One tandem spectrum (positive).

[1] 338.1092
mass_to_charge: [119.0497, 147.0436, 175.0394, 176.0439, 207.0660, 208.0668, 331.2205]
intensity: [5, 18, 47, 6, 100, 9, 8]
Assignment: Candidate ion formulas, none certain: C12H20NO10+ (74% of fragment height). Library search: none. RT = 3.3 min

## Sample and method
Source given for the study: food metagenome
Acquired on: maXis
Run details: method: C18 reverse phase, positive ESI, maXis Impact HD; extract: ethanol-water; material: food
Dataset: GFOP - Food - Plate1-26;28
